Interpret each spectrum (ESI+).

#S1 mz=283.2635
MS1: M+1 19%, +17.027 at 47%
mz = 164.921; y = 1.00
mz = 283.264; y = 0.81; id = C18H35O2+ (precursor)
mz = 95.086; y = 0.38; id = C7H11+
mz = 81.071; y = 0.27; id = C6H9+
mz = 109.102; y = 0.27; id = C8H13+
mz = 83.086; y = 0.23; id = C6H11+
mz = 123.117; y = 0.19; id = C9H15+
mz = 89.060; y = 0.19
mz = 57.071; y = 0.17; id = C4H9+
mz = 69.071; y = 0.17; id = C5H9+
mz = 97.007; y = 0.15
mz = 135.117; y = 0.14; id = C10H15+
mz = 97.102; y = 0.13; id = C7H13+
mz = 121.102; y = 0.12; id = C9H13+
mz = 224.877; y = 0.11
mz = 133.086; y = 0.10
mz = 166.917; y = 0.10
mz = 71.086; y = 0.09; id = C5H11+
mz = 107.086; y = 0.09; id = C8H11+
mz = 222.880; y = 0.09
mz = 67.055; y = 0.08; id = C5H7+
mz = 171.024; y = 0.08
Interpretation: Likely formula C18H34O2 ([M+H]+, ion C18H35O2+). Confidence 0.90. tR 3.3 min. Energy setting: 27.5.

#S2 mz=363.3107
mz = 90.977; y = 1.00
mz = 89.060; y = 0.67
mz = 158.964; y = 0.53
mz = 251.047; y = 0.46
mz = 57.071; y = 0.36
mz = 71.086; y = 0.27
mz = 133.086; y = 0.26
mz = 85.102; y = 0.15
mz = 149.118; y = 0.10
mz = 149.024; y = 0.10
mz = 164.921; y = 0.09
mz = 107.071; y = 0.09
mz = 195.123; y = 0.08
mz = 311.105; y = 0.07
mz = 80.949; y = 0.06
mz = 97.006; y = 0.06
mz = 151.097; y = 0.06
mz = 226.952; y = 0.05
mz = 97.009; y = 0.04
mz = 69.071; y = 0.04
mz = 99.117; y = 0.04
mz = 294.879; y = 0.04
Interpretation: Tentative composition C20H43O5+. Some main peaks are unassigned, so the spectrum may be mixed. The spectrum may be mixed. tR 3.3 min. Energy setting: 27.5.

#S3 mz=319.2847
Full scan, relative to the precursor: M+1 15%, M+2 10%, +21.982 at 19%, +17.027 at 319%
mz = 89.060; y = 1.00
mz = 57.071; y = 0.40; id = C4H9+
mz = 71.086; y = 0.34; id = C5H11+
mz = 151.097; y = 0.28; id = C6H15O4+
mz = 85.102; y = 0.22; id = C6H13+
mz = 107.071; y = 0.16; id = C4H11O3+
mz = 133.086; y = 0.15
mz = 149.118; y = 0.12; id = C7H17O3+
mz = 97.009; y = 0.07
mz = 69.071; y = 0.07; id = C5H9+
mz = 87.081; y = 0.06; id = C5H11O+
mz = 73.029; y = 0.04; id = C3H5O2+
mz = 99.117; y = 0.04; id = C7H15+
mz = 149.154; y = 0.04
mz = 95.086; y = 0.04
mz = 121.123; y = 0.03
mz = 276.827; y = 0.03
Interpretation: Likely formula C18H38O4 ([M+H]+, ion C18H39O4+). Class: Organooxygen compounds. Confidence 0.97. tR 3.3 min. Energy setting: 27.5.
Chance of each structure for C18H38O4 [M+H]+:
- Triethylene Glycol Monododecyl Ether, CCCCCCCCCCCCOCCOCCOCCO (0.30)
- something else (0.70)

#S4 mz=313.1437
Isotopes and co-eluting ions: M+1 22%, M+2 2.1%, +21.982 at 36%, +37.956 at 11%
mz = 91.055; y = 1.00; id = C7H7+
mz = 149.024; y = 0.32; id = C8H5O3+
mz = 159.021; y = 0.08
mz = 215.084; y = 0.08
mz = 209.081; y = 0.06; id = C11H13O4+
mz = 191.071; y = 0.05; id = C11H11O3+
mz = 59.050; y = 0.04
Interpretation: [M+H]+ of C19H20O4; probably Benzyl butyl phthalate, CCCCOC(=O)c1ccccc1C(=O)OCc1ccccc1 or a near isomer. Confidence 0.83. tR 3.3 min. Energy setting: 27.5.
Chance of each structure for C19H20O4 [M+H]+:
- Benzyl butyl phthalate, CCCCOC(=O)c1ccccc1C(=O)OCc1ccccc1 (0.83)
- something else (0.17)

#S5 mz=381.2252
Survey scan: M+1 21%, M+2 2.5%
mz = 299.222; y = 1.00; id = C17H31O4+ (C2H3NaO2 lost)
mz = 381.226; y = 0.83; id = C19H34NaO6+ (precursor)
mz = 321.204; y = 0.35; id = C17H30NaO4+ (C2H4O2 lost)
mz = 66.032; y = 0.30
mz = 181.048; y = 0.25; id = C7H10NaO4+
mz = 183.175; y = 0.18; id = C12H23O+
mz = 89.060; y = 0.13; id = C4H9O2+
mz = 97.007; y = 0.12
mz = 57.071; y = 0.11; id = C4H9+
mz = 95.086; y = 0.10; id = C7H11+
mz = 71.086; y = 0.10; id = C5H11+
mz = 159.066; y = 0.10; id = C7H11O4+
mz = 164.921; y = 0.09
mz = 133.086; y = 0.08; id = C6H13O3+
mz = 195.124; y = 0.08; id = C8H19O5+
mz = 109.102; y = 0.07; id = C8H13+
mz = 66.034; y = 0.06
mz = 80.949; y = 0.05
mz = 201.185; y = 0.05; id = C12H25O2+
mz = 90.977; y = 0.04
mz = 85.102; y = 0.04; id = C6H13+
mz = 322.826; y = 0.04
Interpretation: Tentative composition C19H34NaO6+. tR 3.3 min. Energy setting: 27.5.

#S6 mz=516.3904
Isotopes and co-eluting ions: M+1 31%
mz = 87.045; y = 1.00; id = C4H7O2+
mz = 131.071; y = 0.59; id = C6H11O3+
mz = 71.086; y = 0.30; id = C5H11+
mz = 85.102; y = 0.26; id = C6H13+
mz = 135.081; y = 0.24; id = C9H11O+
mz = 241.144; y = 0.21; id = C13H21O4+
mz = 179.107; y = 0.21; id = C11H15O2+
mz = 89.060; y = 0.18
mz = 133.086; y = 0.16
mz = 259.206; y = 0.11; id = C18H27O+
mz = 175.097; y = 0.11; id = C8H15O4+
mz = 57.071; y = 0.10; id = C4H9+
mz = 275.237; y = 0.10; id = C19H31O+
mz = 97.008; y = 0.09
mz = 59.050; y = 0.07; id = C3H7O+
mz = 164.921; y = 0.07
mz = 90.977; y = 0.07
mz = 161.097; y = 0.06; id = C11H13O+
mz = 291.233; y = 0.06
mz = 247.207; y = 0.05; id = C17H27O+
mz = 158.965; y = 0.05
mz = 80.949; y = 0.05
Interpretation: Tentative composition C28H54NO7+. Confidence 0.68. tR 3.3 min. Energy setting: 27.5.

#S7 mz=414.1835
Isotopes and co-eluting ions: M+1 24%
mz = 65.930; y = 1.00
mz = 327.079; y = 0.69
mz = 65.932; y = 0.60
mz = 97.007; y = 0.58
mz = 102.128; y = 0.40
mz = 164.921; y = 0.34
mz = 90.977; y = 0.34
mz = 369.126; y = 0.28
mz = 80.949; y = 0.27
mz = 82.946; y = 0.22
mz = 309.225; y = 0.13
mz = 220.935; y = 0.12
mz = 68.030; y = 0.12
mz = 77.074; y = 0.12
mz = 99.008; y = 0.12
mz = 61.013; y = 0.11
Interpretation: Mass differences fit C2H7N to 369.126. Fragments with one fitting formula: 102.128 C6H16N+, 99.008 C4H3O3+. tR 3.4 min. Energy setting: 27.5.

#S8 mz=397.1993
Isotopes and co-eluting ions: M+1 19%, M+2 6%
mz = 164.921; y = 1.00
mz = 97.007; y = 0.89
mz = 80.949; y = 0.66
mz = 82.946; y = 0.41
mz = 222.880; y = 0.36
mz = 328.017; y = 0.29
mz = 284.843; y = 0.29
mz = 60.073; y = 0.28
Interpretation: Ion formula C19H34KO6+; adduct and structure open. Another ion of the same compound would help confirm this. Some main peaks are unassigned, so the spectrum may be mixed. tR 3.4 min. Energy setting: 27.5.

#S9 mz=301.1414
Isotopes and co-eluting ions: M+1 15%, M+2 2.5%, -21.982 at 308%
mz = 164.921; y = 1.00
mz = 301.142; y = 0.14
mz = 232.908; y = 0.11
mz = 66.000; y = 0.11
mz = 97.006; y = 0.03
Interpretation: Ion formula C16H22NaO4+; adduct and structure open. Another ion of the same compound would help confirm this. Some main peaks are unassigned, so the spectrum may be mixed. tR 3.4 min. Energy setting: 27.5.

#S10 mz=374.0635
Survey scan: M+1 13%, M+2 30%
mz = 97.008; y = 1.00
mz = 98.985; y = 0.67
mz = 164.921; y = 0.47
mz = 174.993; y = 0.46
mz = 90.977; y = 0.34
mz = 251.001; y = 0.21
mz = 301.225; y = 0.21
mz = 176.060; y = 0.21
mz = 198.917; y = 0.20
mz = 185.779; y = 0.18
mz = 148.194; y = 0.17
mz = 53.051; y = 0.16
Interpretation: Reads as inorganic or metal-containing ion. A better scan would help confirm this. Confidence 0.78. tR 3.4 min. Energy setting: 27.5.

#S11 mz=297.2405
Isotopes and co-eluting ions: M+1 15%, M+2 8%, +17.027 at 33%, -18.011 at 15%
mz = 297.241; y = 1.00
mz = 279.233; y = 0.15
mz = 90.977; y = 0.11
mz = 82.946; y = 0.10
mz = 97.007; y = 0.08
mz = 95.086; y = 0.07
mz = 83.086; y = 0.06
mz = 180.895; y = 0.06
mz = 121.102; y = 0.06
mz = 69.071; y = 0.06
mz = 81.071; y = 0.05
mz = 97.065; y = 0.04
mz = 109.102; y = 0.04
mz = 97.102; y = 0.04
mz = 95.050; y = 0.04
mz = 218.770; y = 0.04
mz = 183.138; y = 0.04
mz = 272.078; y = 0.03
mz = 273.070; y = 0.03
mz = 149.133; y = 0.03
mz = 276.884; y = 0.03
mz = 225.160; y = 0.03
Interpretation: Ion formula C16H34NaO3+; adduct and structure open. Another ion of the same compound would help confirm this. tR 3.4 min. Energy setting: 27.5.

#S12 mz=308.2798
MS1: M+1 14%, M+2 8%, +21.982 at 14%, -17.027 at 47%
mz = 164.921; y = 1.00
mz = 151.097; y = 0.76; id = C6H15O4+
mz = 89.060; y = 0.67
mz = 85.102; y = 0.24; id = C6H13+
mz = 97.007; y = 0.23
mz = 133.086; y = 0.21
mz = 71.086; y = 0.19; id = C5H11+
mz = 222.880; y = 0.18
mz = 57.071; y = 0.17; id = C4H9+
mz = 101.060; y = 0.13; id = C5H9O2+
mz = 166.917; y = 0.12
mz = 149.117; y = 0.11; id = C7H17O3+
mz = 248.201; y = 0.11
mz = 295.918; y = 0.09
mz = 80.949; y = 0.08
mz = 245.887; y = 0.08
mz = 135.911; y = 0.07
mz = 117.935; y = 0.07
mz = 54.966; y = 0.07
mz = 90.860; y = 0.07
mz = 91.122; y = 0.07
mz = 192.960; y = 0.07
Interpretation: Likely formula C16H34O4 ([M+NH4]+, ion C16H38NO4+). Class: Organooxygen compounds. Confidence 0.84. tR 3.4 min. Energy setting: 27.5.
Chance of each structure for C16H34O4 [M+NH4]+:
- 2-[2-(2-decoxyethoxy)ethoxy]ethanol, CCCCCCCCCCOCCOCCOCCO (0.21)
- 2-[2-(2-decan-2-yloxyethoxy)ethoxy]ethanol, CCCCCCCCC(C)OCCOCCOCCO (0.16)
- 2-[2-[2-(3-methylnonoxy)ethoxy]ethoxy]ethanol, CCCCCCC(C)CCOCCOCCOCCO (0.03)
- 2-[2-(2-decan-3-yloxyethoxy)ethoxy]ethanol, CCCCCCCC(CC)OCCOCCOCCO (0.03)
- something else (0.57)

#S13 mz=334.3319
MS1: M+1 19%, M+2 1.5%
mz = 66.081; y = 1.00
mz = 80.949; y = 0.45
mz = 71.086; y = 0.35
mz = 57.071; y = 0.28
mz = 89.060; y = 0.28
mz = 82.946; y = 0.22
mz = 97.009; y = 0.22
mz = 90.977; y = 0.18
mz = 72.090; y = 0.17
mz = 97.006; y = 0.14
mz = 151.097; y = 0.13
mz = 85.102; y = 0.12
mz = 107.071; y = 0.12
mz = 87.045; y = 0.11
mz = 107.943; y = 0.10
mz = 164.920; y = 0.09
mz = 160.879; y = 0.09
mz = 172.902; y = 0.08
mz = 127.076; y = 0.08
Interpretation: Fragments with one fitting formula: 107.071 C4H11O3+, 89.060 C4H9O2+, 87.045 C4H7O2+, 85.102 C6H13+. Commonly read as 89.060 (polyethylene glycol unit), though other structures fit. tR 3.4 min. Energy setting: 27.5.

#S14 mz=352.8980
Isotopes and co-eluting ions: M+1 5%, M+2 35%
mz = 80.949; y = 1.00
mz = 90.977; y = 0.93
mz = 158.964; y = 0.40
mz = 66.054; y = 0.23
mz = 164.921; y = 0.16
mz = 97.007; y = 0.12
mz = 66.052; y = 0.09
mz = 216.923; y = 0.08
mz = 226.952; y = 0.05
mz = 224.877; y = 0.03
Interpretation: Reads as inorganic or metal-containing ion. Confidence 0.80. tR 3.4 min. Energy setting: 27.5.

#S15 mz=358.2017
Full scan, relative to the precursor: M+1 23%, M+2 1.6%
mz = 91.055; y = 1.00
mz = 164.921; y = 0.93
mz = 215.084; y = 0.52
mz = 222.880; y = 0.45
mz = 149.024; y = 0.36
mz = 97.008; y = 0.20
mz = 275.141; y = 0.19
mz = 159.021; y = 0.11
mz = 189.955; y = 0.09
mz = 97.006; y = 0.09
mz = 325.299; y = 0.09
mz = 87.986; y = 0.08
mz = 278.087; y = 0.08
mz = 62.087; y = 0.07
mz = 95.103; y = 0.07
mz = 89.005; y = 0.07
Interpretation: Tentative composition C21H28NO4+. This spectrum alone may not be enough to confirm it. Some main peaks are unassigned, so the spectrum may be mixed. tR 3.5 min. Energy setting: 27.5.

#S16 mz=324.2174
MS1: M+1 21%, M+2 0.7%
mz = 149.024; y = 1.00; id = C8H5O3+
mz = 80.949; y = 0.28
mz = 97.008; y = 0.26
mz = 57.071; y = 0.21; id = C4H9+
mz = 209.082; y = 0.16; id = C11H13O4+
mz = 191.071; y = 0.16
mz = 89.061; y = 0.10
mz = 90.977; y = 0.10
mz = 172.895; y = 0.10
mz = 259.786; y = 0.09
mz = 149.853; y = 0.09
mz = 102.015; y = 0.09
mz = 196.026; y = 0.09
mz = 269.097; y = 0.08
mz = 232.091; y = 0.08
mz = 229.760; y = 0.08
mz = 185.137; y = 0.08
mz = 235.195; y = 0.08
mz = 105.899; y = 0.08
mz = 56.964; y = 0.08
mz = 251.243; y = 0.08
mz = 132.921; y = 0.08
Interpretation: Tentative composition C18H30NO4+. Confidence 0.79. tR 3.5 min. Energy setting: 27.5.

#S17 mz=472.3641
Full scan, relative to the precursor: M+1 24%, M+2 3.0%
mz = 71.086; y = 1.00; id = C5H11+
mz = 87.045; y = 0.94; id = C4H7O2+
mz = 85.102; y = 0.65; id = C6H13+
mz = 197.118; y = 0.62; id = C11H17O3+
mz = 135.081; y = 0.39; id = C9H11O+
mz = 57.071; y = 0.36; id = C4H9+
mz = 89.060; y = 0.28
mz = 275.238; y = 0.26
mz = 80.949; y = 0.19
mz = 259.206; y = 0.17; id = C18H27O+
mz = 177.092; y = 0.16; id = C11H13O2+
mz = 149.096; y = 0.13; id = C10H13O+
mz = 109.065; y = 0.12; id = C7H9O+
mz = 97.009; y = 0.12
mz = 303.233; y = 0.11
mz = 179.107; y = 0.11; id = C11H15O2+
mz = 257.176; y = 0.11; id = C14H25O4+
mz = 131.070; y = 0.09; id = C6H11O3+
mz = 300.865; y = 0.08
mz = 164.921; y = 0.08
mz = 288.923; y = 0.08
mz = 133.086; y = 0.08
Interpretation: Tentative composition C26H50NO6+. This spectrum alone may not be enough to confirm it. Confidence 0.66. tR 3.5 min. Energy setting: 27.5.

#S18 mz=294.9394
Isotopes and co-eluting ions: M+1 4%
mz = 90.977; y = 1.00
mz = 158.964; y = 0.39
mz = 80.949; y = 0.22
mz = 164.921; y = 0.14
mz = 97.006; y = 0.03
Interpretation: Reads as inorganic or metal-containing ion. Confidence 0.80. tR 3.5 min. Energy setting: 27.5.

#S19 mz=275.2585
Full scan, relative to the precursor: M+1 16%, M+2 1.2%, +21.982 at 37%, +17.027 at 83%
mz = 89.060; y = 1.00
mz = 107.071; y = 0.71; id = C4H11O3+
mz = 57.071; y = 0.60; id = C4H9+
mz = 71.086; y = 0.58; id = C5H11+
mz = 80.949; y = 0.40
mz = 85.102; y = 0.38; id = C6H13+
mz = 140.071; y = 0.14
mz = 69.071; y = 0.12; id = C5H9+
mz = 87.081; y = 0.11; id = C5H11O+
mz = 149.118; y = 0.11; id = C7H17O3+
mz = 167.128; y = 0.11
mz = 90.977; y = 0.08
mz = 97.007; y = 0.08
mz = 186.077; y = 0.07
mz = 59.050; y = 0.06; id = C3H7O+
mz = 163.112; y = 0.04
mz = 130.086; y = 0.04
mz = 61.066; y = 0.03
mz = 228.270; y = 0.03
mz = 219.138; y = 0.03
mz = 179.035; y = 0.03
Interpretation: [M+H]+ of C16H34O3; probably 2-(2-dodecoxyethoxy)ethanol, CCCCCCCCCCCCOCCOCCO or a near isomer. Confidence 0.74. tR 3.5 min. Energy setting: 27.5.
Chance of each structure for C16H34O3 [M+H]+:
- 2-(2-dodecoxyethoxy)ethanol, CCCCCCCCCCCCOCCOCCO (0.74)
- something else (0.26)

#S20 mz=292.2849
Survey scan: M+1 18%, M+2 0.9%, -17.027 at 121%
mz = 107.071; y = 1.00; id = C4H11O3+
mz = 89.060; y = 0.74
mz = 164.921; y = 0.46
mz = 57.071; y = 0.38; id = C4H9+
mz = 65.900; y = 0.34
mz = 85.102; y = 0.26; id = C6H13+
mz = 71.086; y = 0.24; id = C5H11+
mz = 167.128; y = 0.16
mz = 80.949; y = 0.12
mz = 224.877; y = 0.09
mz = 97.009; y = 0.07
mz = 166.917; y = 0.07
mz = 87.081; y = 0.07; id = C5H11O+
mz = 275.259; y = 0.07; id = C16H35O3+ (NH3 lost)
mz = 65.898; y = 0.06
mz = 149.117; y = 0.06; id = C7H17O3+
mz = 107.967; y = 0.05
mz = 251.048; y = 0.04
mz = 90.977; y = 0.04
mz = 99.118; y = 0.04
mz = 161.060; y = 0.04
mz = 69.071; y = 0.04
Interpretation: Likely formula C16H34O3 ([M+NH4]+, ion C16H38NO3+). Class: Organooxygen compounds. Confidence 0.85. tR 3.5 min. Energy setting: 27.5.
Chance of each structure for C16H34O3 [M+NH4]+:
- 2-(2-dodecoxyethoxy)ethanol, CCCCCCCCCCCCOCCOCCO (0.48)
- something else (0.52)

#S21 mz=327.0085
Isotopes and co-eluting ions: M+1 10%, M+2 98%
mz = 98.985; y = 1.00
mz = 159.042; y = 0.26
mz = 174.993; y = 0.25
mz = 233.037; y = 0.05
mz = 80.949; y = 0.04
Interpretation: Tentative composition C9H19Cl3O4P+. tR 3.5 min. Energy setting: 27.5.

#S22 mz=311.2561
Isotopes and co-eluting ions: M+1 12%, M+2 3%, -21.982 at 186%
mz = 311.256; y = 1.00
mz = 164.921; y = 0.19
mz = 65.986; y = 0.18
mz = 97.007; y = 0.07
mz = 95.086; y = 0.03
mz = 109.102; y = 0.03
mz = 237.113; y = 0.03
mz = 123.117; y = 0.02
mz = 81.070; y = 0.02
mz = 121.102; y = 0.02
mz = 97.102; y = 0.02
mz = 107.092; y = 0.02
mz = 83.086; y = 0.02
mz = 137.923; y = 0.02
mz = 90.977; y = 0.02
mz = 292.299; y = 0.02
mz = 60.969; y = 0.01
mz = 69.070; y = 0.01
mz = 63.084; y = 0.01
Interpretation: Ion formula C17H36NaO3+; adduct and structure open. Another ion of the same compound would help confirm this. tR 3.5 min. Energy setting: 27.5.

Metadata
Species: Homo sapiens
Instrument: Thermo Q Exactive Orbitrap
Study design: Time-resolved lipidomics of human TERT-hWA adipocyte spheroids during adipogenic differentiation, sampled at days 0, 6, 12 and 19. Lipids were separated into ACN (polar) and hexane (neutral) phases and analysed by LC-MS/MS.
Treatment: adipogenic differentiation cocktail
Material: Adipocyte spheroids
Method: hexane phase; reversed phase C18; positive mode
Time: day 0
Strain: TERT-hWA
Extract: hexane phase
Study: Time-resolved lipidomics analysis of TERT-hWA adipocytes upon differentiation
